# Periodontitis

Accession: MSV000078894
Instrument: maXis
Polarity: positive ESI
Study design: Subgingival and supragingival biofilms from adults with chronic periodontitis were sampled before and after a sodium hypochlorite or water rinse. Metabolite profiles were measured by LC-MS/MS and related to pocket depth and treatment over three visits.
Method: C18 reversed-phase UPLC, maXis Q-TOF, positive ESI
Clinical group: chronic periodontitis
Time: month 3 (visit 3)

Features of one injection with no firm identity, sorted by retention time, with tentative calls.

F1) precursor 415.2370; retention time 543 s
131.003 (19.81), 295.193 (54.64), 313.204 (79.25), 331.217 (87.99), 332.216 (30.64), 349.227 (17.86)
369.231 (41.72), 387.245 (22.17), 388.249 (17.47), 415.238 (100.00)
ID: Precursor loses CO to 387.245, CH2O2 to 369.231. Formula candidates: C19H35N4O4S+, score 0.10. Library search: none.

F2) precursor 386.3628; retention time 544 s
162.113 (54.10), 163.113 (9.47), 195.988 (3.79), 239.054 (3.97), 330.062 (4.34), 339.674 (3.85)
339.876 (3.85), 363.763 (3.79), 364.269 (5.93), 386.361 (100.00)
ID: Best ion formula, uncertain: C23H48NO3+. This scan alone may not settle the call.
Assigned peaks: 386.361 C23H48NO3+ precursor; 162.113 C7H16NO3+

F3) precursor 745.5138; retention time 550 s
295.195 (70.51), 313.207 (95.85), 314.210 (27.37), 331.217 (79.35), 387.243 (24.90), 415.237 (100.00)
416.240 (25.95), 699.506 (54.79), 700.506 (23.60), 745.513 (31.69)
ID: Precursor loses CH2O2 to 699.506. Formula candidates: C46H69N2O6+, score 0.13. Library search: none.

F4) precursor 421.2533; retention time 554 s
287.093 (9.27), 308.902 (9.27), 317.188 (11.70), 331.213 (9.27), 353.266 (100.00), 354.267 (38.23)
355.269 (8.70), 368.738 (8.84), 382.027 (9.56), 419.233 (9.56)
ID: Formula candidates: C23H37N2O3S+, score 0.34. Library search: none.

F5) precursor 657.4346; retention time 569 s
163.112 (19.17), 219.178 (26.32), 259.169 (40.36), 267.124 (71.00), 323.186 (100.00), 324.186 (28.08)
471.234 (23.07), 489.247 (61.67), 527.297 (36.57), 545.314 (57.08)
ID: [M+H]+ of C39H60O8; best candidate, uncertain: CC(C)(C)c1cc(CCC(=O)OCC(CO)(CO)COC(=O)CCc2cc(C(C)(C)C)c(O)c(C(C)(C)C)c2)cc(C(C)(C)C)c1O. Class: Benzene and substituted derivatives.
Assigned peaks: 545.314 C31H45O8+; 527.297 C31H43O7+; 489.247 C27H37O8+; 471.234 C27H35O7+; 323.186 C18H27O5+; 267.124 C14H19O5+; 259.169 C17H23O2+; 163.112 C11H15O+
Structure candidates for C39H60O8 [M+H]+, most likely first: CC(C)(C)c1cc(CCC(=O)OCC(CO)(CO)COC(=O)CCc2cc(C(C)(C)C)c(O)c(C(C)(C)C)c2)cc(C(C)(C)C)c1O, p=58%; CC(C)(C)c1cc(CCC(=O)OCC(C)(COC(=O)CCc2cc(C(C)(C)C)c(O)c(C(C)(C)C)c2)C(O)O)cc(C(C)(C)C)c1O, p=4%; not listed, p=38%

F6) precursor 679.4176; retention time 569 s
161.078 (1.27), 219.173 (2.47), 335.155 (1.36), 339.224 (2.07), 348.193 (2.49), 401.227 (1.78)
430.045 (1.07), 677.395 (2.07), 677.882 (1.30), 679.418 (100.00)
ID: The ion is C39H60NaO8+. This ion alone may not settle the call.

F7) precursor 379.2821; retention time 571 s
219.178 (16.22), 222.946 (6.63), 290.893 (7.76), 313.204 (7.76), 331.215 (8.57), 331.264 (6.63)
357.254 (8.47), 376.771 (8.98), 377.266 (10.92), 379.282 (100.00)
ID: The ion is C21H40NaO4+. This ion alone may not settle the call.

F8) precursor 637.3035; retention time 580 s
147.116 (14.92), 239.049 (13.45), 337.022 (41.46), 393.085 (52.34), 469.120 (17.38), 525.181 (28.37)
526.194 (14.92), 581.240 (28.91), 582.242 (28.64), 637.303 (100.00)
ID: Best ion formula, uncertain: C33H51O8P2+.
Assigned peaks: 637.303 C33H51O8P2+ precursor; 581.240 C29H43O8P2+; 525.181 C25H35O8P2+; 469.120 C21H27O8P2+; 393.085 C15H23O8P2+; 147.116 C11H15+
Structure candidates for C33H50O8P2 [M+H]+, most likely first: CC(C)(C)c1ccc(OP2(=O)OCC3(CO2)COP(=O)(Oc2ccc(C(C)(C)C)cc2C(C)(C)C)OC3)c(C(C)(C)C)c1, p=47%; not listed, p=53%

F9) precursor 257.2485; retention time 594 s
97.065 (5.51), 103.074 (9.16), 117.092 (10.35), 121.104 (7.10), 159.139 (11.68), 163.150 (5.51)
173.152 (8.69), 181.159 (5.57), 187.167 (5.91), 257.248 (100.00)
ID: Best ion formula, uncertain: C16H33O2+.

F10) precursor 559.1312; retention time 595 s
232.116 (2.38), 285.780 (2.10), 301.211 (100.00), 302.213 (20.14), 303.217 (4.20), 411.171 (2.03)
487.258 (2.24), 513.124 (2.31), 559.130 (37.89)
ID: Formula candidates: C22H38BrCl2N2O5+, score 0.22. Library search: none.

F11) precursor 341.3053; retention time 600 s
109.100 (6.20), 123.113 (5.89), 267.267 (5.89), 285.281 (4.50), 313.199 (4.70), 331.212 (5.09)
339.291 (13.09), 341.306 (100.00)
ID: Best ion formula, uncertain: C21H41O3+.

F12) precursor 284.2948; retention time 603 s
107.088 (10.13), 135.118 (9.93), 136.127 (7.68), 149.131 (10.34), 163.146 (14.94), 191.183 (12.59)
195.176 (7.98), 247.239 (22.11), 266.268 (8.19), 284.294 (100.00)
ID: Best ion formula, uncertain: C18H38NO+.

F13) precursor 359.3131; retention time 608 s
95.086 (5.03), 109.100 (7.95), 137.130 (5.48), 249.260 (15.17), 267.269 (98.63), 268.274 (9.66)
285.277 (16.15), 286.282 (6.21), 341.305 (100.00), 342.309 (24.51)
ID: Probably MG 18:0, C21H42O4, as [M+H]+.
Assigned peaks: 341.305 C21H41O3+; 285.277 C18H37O2+; 267.269 C18H35O+; 249.260 C18H33+; 109.100 C8H13+; 95.086 C7H11+

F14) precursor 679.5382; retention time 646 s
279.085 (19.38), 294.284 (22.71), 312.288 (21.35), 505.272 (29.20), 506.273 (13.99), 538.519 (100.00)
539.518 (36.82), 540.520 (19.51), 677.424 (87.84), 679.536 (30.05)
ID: Likely formula C36H75N2O7P ([M+H]+, ion C36H76N2O7P+).
Assigned peaks: 679.536 C36H76N2O7P+ precursor; 539.518 C33H67N2O3+; 538.519 C34H68NO3+; 312.288 C19H38NO2+

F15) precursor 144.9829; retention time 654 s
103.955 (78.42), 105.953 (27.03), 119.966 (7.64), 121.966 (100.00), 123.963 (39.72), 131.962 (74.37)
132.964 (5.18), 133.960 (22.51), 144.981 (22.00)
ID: Reads as inorganic or metal-containing ion.

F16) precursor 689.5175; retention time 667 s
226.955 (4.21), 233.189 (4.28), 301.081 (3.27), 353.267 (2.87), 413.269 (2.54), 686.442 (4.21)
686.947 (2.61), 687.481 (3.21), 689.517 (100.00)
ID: Best ion formula, uncertain: C38H74O8P+. This scan alone may not settle the call.

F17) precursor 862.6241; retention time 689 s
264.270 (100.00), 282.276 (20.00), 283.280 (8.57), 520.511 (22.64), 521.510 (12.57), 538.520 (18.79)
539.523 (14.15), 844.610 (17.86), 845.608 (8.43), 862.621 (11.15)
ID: A weak lead: Hex2Cer 34:1;O2, C46H87NO13, [M+H]+.
Assigned peaks: 862.621 C46H88NO13+ precursor; 845.608 C46H85O13+; 844.610 C46H86NO12+; 538.520 C34H68NO3+; 520.511 C34H66NO2+; 264.270 C18H34N+

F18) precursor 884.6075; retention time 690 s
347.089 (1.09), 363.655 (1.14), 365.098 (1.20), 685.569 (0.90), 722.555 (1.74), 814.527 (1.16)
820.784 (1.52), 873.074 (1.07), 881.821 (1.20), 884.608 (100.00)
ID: Best ion formula, uncertain: C46H87NNaO13+. This scan alone may not settle the call.

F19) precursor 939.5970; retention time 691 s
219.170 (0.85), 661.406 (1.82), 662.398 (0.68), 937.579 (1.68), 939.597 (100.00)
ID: [M+Na]+ of C56H84O10, probably CC(C)(C)c1cc(CCC(=O)OCC(CO)(COC(=O)CCc2cc(C(C)(C)C)c(O)c(C(C)(C)C)c2)COC(=O)CCc2cc(C(C)(C)C)c(O)c(C(C)(C)C)c2)cc(C(C)(C)C)c1O.
Assigned peaks: 939.597 C56H84NaO10+ precursor; 219.170 C13H24NaO+
Structure candidates for C56H84O10 [M+Na]+, most likely first: CC(C)(C)c1cc(CCC(=O)OCC(CO)(COC(=O)CCc2cc(C(C)(C)C)c(O)c(C(C)(C)C)c2)COC(=O)CCc2cc(C(C)(C)C)c(O)c(C(C)(C)C)c2)cc(C(C)(C)C)c1O, p=71%; not listed, p=29%

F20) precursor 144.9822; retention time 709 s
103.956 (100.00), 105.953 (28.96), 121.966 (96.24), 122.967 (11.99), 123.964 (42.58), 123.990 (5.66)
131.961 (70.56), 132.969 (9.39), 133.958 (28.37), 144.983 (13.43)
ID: Reads as inorganic or metal-containing ion.

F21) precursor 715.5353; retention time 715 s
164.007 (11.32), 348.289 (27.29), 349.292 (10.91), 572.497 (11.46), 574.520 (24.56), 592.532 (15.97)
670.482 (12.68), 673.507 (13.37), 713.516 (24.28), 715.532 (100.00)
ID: A weak lead: PE-Cer 35:0;O3, C37H77N2O7P, [M+Na]+. This ion alone may not settle the call.
Assigned peaks: 715.532 C37H77N2NaO7P+ precursor; 670.482 C35H70NNaO7P+; 592.532 C35H71NNaO4+; 574.520 C35H69NNaO3+

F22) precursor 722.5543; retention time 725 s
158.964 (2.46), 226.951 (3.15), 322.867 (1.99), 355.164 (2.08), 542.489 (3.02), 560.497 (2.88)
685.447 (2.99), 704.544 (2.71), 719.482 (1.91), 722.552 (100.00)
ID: The ion is C40H77NNaO8+. This ion alone may not settle the call.

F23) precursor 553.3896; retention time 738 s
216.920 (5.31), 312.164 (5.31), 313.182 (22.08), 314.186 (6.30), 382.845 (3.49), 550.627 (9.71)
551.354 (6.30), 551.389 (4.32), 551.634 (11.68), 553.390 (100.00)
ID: Best ion formula, uncertain: C30H58NaO5S+. This scan alone may not settle the call.

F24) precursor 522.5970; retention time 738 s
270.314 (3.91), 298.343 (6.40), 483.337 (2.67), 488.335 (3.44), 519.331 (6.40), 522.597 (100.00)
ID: The ion is C36H76N+.

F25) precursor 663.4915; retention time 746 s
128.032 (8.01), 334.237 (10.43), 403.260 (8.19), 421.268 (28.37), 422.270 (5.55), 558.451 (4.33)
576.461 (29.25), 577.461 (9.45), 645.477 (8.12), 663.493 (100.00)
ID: Tentatively Topostin D (D640), CCCCCCCCCCCCCC(CC(=O)NCC(=O)NC(CO)C(=O)O)OC(=O)CCCCCCCCCCCC(C)C or a related isomer (C36H68N2O7, [M+Na]+).
Assigned peaks: 663.493 C36H68N2NaO7+ precursor; 645.477 C36H66N2NaO6+; 421.268 C21H38N2NaO5+; 403.260 C21H36N2NaO4+; 128.032 C3H7NNaO3+
Structure candidates for C36H68N2O7 [M+Na]+, most likely first: CC(C)CCCCCCCCCCCC(=O)OC(CCCCCCCCCCC(C)C)CC(=O)NCC(=O)NC(CO)C(=O)O, p=30%; Topostin D (D640), CCCCCCCCCCCCCC(CC(=O)NCC(=O)NC(CO)C(=O)O)OC(=O)CCCCCCCCCCCC(C)C, p=11%; NAGlySer 15:0/16:0, CCCCCCCCCCCCCCC(=O)OC(CCCCCCCC)CCCCCCC(=O)NCC(=O)NC(CO)C(=O)O, p=4%; CC(C)CCCCCCCCCCCC(CC(=O)NCC(=O)NC(CO)C(=O)O)OC(=O)CCCCCCCCCCC(C)C (in silico), p=3%; not listed, p=52%

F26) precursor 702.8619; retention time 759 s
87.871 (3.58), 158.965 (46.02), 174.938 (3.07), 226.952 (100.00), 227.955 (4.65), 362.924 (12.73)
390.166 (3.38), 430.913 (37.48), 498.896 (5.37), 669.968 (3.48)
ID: Likely salt cluster ion: C10H6O16F6Na9+.

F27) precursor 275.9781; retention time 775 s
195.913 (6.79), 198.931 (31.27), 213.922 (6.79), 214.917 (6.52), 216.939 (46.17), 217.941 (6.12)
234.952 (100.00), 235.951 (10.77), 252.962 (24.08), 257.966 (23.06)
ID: Reads as inorganic or metal-containing ion.

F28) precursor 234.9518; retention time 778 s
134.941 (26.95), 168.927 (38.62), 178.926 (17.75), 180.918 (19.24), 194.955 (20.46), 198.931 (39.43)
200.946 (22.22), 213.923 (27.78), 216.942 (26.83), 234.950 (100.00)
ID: Precursor loses H2O to 216.942, 2 H2O to 198.931. No confident formula. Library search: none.

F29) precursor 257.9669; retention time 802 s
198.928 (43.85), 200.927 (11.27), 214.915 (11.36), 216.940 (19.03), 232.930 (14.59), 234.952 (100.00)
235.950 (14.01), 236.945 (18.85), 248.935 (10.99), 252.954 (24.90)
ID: Reads as inorganic or metal-containing ion.

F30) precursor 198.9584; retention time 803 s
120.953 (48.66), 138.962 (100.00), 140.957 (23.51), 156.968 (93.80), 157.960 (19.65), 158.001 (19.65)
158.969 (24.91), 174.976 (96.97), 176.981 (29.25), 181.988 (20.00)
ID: Reads as inorganic or metal-containing ion.

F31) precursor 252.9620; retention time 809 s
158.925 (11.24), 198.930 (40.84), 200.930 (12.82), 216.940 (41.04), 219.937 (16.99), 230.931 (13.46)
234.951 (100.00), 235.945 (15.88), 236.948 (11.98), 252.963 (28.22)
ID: Reads as inorganic or metal-containing ion. This scan alone may not settle the call.
